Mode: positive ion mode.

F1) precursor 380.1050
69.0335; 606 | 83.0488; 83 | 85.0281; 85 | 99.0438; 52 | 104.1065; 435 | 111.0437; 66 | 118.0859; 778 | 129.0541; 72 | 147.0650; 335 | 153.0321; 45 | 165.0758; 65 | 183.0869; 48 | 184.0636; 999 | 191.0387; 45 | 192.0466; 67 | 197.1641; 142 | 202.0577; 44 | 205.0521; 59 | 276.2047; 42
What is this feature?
By mass alone: 118.0859 C5H12NO2+, 104.1065 C5H14NO+, 99.0438 C5H7O2+, 85.0281 C4H5O2+, 69.0335 C4H5O+. Commonly read as 104.1065 (choline), though other structures fit. No formula scored well. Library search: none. Elutes at 1.4 min.

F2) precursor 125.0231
68.9970; 69 = C3HO2+ (C3H4O lost) | 69.0335; 275 = C4H5O+ (C2O2 lost) | 84.9595; 104 | 97.0283; 999 = C5H5O2+ (CO lost) | 111.0203; 57 | 125.0233; 201 = precursor
Annotation?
C6H5O3+; most likely C6H4O3 as [M+H]+. No structure assigned. Elutes at 1.5 min.
Candidates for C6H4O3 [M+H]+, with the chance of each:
- 2,5-Furandicarboxaldehyde, O=Cc1ccc(C=O)o1 (0.09)
- O=C1C=CC(O)=CC1=O (in silico) (0.05)
- not listed (0.86)

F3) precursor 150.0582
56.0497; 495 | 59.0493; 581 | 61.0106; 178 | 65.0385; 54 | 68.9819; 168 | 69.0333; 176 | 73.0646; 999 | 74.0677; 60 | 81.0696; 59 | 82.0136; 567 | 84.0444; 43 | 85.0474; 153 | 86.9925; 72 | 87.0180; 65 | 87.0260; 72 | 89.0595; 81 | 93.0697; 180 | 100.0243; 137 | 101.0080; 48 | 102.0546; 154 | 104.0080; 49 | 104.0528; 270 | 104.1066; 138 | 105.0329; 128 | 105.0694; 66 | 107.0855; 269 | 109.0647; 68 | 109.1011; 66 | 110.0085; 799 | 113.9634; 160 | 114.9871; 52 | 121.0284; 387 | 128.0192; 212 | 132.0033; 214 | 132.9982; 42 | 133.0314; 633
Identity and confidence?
C5H12NO2S+; most likely C5H11NO2S as [M+H]+. No structure assigned. Elutes at 1.6 min.

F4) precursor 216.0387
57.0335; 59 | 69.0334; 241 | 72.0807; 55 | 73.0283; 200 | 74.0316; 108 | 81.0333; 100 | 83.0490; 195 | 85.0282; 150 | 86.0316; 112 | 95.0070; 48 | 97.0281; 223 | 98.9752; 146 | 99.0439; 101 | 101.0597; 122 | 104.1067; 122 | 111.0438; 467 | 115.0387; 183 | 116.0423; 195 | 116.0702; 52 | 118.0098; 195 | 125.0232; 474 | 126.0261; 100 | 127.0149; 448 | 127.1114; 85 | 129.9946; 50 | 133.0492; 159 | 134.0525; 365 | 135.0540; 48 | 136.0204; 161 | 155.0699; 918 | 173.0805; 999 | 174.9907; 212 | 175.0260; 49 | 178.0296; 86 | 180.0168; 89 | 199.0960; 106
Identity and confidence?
By mass alone: 125.0232 C6H5O3+, 85.0282 C4H5O2+, 73.0283 C3H5O2+, 69.0334 C4H5O+, 57.0335 C3H5O+. No formula scored well. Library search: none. Elutes at 1.6 min.

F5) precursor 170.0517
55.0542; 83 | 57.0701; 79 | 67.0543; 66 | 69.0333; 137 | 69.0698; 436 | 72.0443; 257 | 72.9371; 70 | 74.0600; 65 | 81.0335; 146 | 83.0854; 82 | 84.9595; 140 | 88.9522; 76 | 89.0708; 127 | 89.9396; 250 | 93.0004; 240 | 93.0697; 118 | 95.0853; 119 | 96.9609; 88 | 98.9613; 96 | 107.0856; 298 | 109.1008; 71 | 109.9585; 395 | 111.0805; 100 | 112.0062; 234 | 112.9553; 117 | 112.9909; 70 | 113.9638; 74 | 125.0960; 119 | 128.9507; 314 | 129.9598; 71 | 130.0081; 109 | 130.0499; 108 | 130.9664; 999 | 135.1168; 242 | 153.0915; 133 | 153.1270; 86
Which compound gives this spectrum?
By mass alone: 93.0697 C7H9+, 89.0708 C3H9N2O+, 74.0600 C3H8NO+, 72.0443 C3H6NO+. No formula scored well. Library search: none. Elutes at 1.7 min.

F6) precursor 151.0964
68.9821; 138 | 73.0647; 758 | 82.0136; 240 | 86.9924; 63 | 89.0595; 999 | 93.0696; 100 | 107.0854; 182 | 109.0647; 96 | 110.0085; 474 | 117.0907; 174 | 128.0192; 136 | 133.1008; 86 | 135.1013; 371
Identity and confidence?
C6H15O4+; most likely C6H14O4 as [M+H]+. No structure assigned. Elutes at 1.8 min.

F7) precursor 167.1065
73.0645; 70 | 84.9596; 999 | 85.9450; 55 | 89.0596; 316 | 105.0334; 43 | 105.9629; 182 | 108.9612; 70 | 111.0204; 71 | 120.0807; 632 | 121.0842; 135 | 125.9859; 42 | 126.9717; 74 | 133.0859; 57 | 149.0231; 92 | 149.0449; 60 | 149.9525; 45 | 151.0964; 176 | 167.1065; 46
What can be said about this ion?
Losses from the precursor: C6H6 to 89.0596. By mass alone: 120.0807 C8H10N+, 89.0596 C4H9O2+. Commonly read as 120.0807 (phenylalanine immonium), 89.0596 (polyethylene glycol unit), though other structures fit. No formula scored well. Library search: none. Elutes at 1.8 min.

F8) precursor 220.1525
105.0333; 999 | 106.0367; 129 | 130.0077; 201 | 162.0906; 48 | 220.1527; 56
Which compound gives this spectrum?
C13H19N2O+; most likely C13H18N2O as [M+H]+. No structure assigned. Class: Benzene and substituted derivatives. The selected precursor is its M+1 isotope peak. Elutes at 1.9 min.

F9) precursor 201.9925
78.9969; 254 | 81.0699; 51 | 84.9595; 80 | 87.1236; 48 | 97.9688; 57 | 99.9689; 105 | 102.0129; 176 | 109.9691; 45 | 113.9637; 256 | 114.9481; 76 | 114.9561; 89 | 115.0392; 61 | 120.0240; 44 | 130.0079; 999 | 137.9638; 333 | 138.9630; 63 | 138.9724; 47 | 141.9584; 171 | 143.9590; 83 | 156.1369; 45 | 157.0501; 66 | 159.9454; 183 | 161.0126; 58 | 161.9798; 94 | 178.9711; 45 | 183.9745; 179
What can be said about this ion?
Losses from the precursor: C3H6 to 159.9454. No formula scored well. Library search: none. Elutes at 1.9 min.

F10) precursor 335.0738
81.0331; 118 = C5H5O+ | 98.9839; 999 = H4O4P+ | 143.0363; 64 | 252.8805; 278 | 261.0367; 96 = C6H14O9P+ (C3H6O2 lost) | 270.8904; 255 | 297.8574; 62
Best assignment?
C9H20O11P+; most likely C9H19O11P as [M+H]+. No structure assigned. Elutes at 1.9 min.
Candidates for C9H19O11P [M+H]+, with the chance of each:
- Glycerylphosphoinositol, O=P(O)(OCC(O)CO)OC1C(O)C(O)C(O)C(O)C1O (0.21)
- O=P(O)(OC(CO)CO)OC1C(O)C(O)C(O)C(O)C1O (in silico) (0.03)
- not listed (0.76)

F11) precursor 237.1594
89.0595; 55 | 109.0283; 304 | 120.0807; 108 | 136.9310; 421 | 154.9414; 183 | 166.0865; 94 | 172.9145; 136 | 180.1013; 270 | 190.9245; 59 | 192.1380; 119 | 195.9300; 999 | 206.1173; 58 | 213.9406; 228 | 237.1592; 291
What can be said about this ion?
C13H21N2O2+; most likely C13H20N2O2 as [M+H]+. No structure assigned. Much of the strong signal is not assigned to this ion. Elutes at 1.9 min.

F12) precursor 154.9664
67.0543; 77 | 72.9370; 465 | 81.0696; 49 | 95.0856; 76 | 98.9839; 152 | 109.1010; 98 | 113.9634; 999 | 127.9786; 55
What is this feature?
Reads as inorganic or metal-containing ion. Elutes at 2.0 min.

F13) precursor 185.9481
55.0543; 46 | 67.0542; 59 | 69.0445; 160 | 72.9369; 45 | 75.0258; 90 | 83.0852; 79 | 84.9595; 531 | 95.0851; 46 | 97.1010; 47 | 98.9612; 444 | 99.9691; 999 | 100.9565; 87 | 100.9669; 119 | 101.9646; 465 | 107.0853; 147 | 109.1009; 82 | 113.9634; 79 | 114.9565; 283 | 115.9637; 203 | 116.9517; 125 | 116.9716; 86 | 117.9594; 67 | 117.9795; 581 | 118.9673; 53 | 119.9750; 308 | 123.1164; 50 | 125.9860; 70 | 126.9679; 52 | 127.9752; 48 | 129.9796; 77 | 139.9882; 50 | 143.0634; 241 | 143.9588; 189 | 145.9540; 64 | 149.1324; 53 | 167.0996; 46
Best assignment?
Reads as inorganic or metal-containing ion. Elutes at 2.0 min.

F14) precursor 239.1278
59.0491; 307 = C3H7O+ | 59.0518; 50 | 65.0143; 51 | 67.0542; 64 = C5H7+ | 78.0128; 92 | 91.0538; 73 = C7H7+ | 95.0489; 57 = C6H7O+ | 105.0334; 999 = C7H5O+ | 108.9610; 87 | 125.9535; 208 | 126.9722; 100 | 127.1231; 56 | 130.9787; 50 | 131.0014; 121 | 145.1330; 93 | 146.1714; 52 | 149.9973; 238 | 163.0752; 790 = C10H11O2+ (C3H8O2 lost) | 164.0780; 86 | 170.9144; 101 | 179.1884; 54 | 193.9298; 358 | 197.9258; 284 | 215.9366; 71 | 232.0832; 59
Identity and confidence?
Best ion formula, uncertain: C13H19O4+. Class: Benzene and substituted derivatives. Elutes at 2.0 min.

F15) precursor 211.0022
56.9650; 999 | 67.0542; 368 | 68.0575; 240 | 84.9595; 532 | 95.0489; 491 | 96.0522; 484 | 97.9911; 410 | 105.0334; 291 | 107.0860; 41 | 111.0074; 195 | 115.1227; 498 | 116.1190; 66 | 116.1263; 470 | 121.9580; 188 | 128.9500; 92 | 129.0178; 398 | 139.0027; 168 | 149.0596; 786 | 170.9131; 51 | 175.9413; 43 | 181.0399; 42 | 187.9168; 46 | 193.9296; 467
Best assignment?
No formula scored well. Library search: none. Elutes at 2.1 min.

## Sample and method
Listed for the study as a whole: Aspergillaceae sp., Meruliaceae sp.
Acquired on: Q Exactive Plus
Material: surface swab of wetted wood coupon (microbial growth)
Method: reverse phase LC-MS/MS, Q Exactive Plus
Extract: ethanol swab extract
Title: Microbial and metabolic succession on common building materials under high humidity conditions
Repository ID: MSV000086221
